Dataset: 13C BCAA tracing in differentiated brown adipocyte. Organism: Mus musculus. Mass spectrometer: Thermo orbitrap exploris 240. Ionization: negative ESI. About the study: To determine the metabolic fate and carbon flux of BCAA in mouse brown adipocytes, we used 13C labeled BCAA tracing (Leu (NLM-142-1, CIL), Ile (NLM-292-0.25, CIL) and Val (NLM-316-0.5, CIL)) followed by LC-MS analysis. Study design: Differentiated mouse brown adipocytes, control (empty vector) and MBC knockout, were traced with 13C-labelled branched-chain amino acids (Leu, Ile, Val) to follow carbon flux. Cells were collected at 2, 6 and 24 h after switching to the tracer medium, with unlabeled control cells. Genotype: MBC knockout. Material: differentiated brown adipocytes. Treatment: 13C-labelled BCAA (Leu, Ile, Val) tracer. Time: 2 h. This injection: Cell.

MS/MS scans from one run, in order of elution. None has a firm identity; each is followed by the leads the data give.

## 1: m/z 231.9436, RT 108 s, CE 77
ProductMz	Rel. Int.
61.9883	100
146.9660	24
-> Likely inorganic or metal-containing ion.

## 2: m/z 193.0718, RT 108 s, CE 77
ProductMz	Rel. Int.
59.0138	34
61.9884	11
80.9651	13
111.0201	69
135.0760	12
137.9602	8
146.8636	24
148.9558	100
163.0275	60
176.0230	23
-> The ion is C7H13O6-. This scan alone may not settle the call. Much of the strong signal is not assigned to this ion. The spectrum may be mixed.

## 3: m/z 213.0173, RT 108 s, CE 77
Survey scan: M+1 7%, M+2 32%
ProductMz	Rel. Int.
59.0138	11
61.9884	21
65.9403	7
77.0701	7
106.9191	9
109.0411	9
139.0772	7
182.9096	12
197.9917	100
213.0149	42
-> Tentative composition C7H5N2O6-.

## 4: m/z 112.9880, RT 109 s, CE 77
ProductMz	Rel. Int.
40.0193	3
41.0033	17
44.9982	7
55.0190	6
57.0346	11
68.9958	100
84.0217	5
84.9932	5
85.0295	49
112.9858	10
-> Tentative composition C4HO4-. This scan alone may not settle the call. The spectrum may be mixed.

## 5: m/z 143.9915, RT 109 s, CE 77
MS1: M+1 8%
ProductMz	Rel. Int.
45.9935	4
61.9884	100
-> Likely salt cluster ion: C2H3NO5Na-. This scan alone may not settle the call.

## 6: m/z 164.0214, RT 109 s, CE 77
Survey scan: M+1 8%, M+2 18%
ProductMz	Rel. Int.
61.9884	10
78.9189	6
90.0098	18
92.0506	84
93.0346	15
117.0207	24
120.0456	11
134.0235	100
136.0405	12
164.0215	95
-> No formula scored well. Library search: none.

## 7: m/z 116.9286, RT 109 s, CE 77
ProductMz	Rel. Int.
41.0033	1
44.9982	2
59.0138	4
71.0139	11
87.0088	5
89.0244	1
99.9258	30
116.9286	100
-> No formula scored well. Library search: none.

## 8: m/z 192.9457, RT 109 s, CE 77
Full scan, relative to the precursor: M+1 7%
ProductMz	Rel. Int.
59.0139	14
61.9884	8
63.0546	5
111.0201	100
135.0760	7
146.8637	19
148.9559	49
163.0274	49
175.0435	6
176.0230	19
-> Mass differences fit CO2 to 148.9559. No formula scored well. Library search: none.

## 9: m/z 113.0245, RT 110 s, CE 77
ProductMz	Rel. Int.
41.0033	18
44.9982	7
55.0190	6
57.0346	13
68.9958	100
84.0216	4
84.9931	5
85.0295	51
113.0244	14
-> Ion C5H5O3-, likely [M-H]- of C5H6O3; structure open. Much of the strong signal is not assigned to this ion. The spectrum may be mixed.

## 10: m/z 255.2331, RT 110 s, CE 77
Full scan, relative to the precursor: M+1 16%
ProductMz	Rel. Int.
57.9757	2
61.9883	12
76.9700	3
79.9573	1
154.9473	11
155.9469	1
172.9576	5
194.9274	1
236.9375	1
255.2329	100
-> The ion is C16H31O2-.

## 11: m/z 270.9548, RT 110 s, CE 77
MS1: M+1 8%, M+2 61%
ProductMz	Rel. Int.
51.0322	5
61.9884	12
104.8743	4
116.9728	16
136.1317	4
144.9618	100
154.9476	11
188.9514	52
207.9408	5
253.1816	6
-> Likely inorganic or metal-containing ion.

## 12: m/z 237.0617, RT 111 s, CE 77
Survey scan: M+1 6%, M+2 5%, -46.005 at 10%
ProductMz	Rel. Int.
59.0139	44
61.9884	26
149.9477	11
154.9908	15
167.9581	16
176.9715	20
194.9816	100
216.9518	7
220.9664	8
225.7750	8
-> Small ions: 59.0139 C2H3O2-. No formula scored well. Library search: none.

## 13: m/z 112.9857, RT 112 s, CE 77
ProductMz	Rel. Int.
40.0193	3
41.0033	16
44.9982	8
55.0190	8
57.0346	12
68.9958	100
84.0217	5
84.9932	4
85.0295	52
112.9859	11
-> Likely Trifluoroacetic acid, O=C(O)C(F)(F)F (C2HF3O2, [M-H]-). Class: Carboxylic acids and derivatives. The spectrum may be mixed.
Ranked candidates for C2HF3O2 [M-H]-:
- Trifluoroacetic acid, O=C(O)C(F)(F)F 0.77
- something else 0.23
Fragment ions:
- 112.9859 C2F3O2- (precursor)
- 68.9958 CF3-

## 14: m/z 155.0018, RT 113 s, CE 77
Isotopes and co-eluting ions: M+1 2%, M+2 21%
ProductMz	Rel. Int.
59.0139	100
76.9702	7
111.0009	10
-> Tentative composition C3H7O5S-. This scan alone may not settle the call.
Fragment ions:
- 76.9702 CHO2S-
- 59.0139 C2H3O2-

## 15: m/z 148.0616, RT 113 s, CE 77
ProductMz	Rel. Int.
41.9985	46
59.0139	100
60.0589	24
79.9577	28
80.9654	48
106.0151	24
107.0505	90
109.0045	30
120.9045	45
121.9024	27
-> Tentative composition C5H10NO4-. Much of the strong signal is not assigned to this ion. The spectrum may be mixed.

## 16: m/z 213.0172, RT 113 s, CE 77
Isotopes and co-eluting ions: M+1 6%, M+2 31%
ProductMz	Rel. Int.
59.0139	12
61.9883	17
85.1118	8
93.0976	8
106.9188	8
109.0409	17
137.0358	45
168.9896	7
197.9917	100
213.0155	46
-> Tentative composition C7H5N2O6-.

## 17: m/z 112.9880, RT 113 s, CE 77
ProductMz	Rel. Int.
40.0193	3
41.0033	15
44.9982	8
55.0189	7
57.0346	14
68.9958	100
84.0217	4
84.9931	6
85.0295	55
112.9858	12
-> The ion is C4HO4-. This scan alone may not settle the call. The spectrum may be mixed.

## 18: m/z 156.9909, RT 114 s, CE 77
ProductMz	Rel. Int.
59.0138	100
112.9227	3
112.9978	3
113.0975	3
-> Mass differences fit H3PO4 to 59.0138. Small ions: 59.0138 C2H3O2-. No formula scored well. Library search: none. The spectrum may be mixed.

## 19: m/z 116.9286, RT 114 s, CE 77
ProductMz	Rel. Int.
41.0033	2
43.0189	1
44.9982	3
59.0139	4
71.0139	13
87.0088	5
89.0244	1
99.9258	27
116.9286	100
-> No formula scored well. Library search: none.

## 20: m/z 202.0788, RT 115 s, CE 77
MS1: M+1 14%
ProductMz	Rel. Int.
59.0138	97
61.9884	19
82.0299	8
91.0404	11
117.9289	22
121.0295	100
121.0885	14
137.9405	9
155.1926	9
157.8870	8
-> No formula scored well. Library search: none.

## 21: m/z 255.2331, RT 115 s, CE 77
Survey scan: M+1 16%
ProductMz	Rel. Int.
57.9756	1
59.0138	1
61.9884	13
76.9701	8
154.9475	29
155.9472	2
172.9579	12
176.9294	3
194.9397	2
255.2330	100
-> The ion is C16H31O2-.

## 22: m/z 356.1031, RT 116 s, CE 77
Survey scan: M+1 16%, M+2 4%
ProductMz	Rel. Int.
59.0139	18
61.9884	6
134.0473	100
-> Likely 5'-methylthioadenosine, CSCC1OC(n2cnc3c(N)ncnc32)C(O)C1O (C11H15N5O3S, [M+CH3COO]-).
Ranked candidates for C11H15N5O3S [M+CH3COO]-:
- 5'-methylthioadenosine, CSCC1OC(n2cnc3c(N)ncnc32)C(O)C1O 0.81
- something else 0.19
Fragment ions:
- 134.0473 C5H4N5- deprotonated adenine
- 59.0139 C2H3O2-

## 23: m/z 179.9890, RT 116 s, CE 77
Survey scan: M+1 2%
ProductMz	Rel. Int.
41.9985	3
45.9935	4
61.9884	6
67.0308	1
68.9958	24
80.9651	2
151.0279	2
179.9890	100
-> Tentative composition C3F6NO-. This scan alone may not settle the call.
Fragment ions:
- 179.9890 C3F6NO- (precursor)
- 68.9958 CF3-
- 41.9985 CNO-

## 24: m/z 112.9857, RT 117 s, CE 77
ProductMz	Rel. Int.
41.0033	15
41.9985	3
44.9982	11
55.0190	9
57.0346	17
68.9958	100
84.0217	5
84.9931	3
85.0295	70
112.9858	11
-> Ion C2F3O2-, likely [M-H]- of C2HF3O2; structure open. The spectrum may be mixed.

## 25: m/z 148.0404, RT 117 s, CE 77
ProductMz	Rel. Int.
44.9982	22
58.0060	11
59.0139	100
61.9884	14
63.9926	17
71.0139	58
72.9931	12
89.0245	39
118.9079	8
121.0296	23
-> No formula scored well. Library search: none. The spectrum may be mixed.

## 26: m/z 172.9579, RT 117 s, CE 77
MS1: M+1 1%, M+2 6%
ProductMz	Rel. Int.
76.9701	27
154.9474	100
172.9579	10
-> Likely inorganic or metal-containing ion.

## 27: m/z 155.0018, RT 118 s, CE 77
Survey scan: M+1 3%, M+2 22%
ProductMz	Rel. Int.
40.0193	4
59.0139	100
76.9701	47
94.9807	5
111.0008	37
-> [M+CH3COO]- of CH4O3S; best candidate, uncertain: Methanesulfonic acid, CS(=O)(=O)O. This ion alone may not settle the call.
Fragment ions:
- 94.9807 CH3O3S-
- 76.9701 CHO2S-
- 59.0139 C2H3O2-

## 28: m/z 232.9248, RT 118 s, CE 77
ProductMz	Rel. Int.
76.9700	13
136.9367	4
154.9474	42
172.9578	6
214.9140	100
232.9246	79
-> Likely inorganic or metal-containing ion.

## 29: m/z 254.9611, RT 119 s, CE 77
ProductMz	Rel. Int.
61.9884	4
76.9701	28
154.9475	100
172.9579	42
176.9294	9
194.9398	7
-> Likely inorganic or metal-containing ion. The spectrum may be mixed.

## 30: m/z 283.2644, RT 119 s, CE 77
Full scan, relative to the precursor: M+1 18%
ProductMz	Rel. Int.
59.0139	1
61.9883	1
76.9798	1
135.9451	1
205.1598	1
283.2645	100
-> The ion is C18H35O2-.
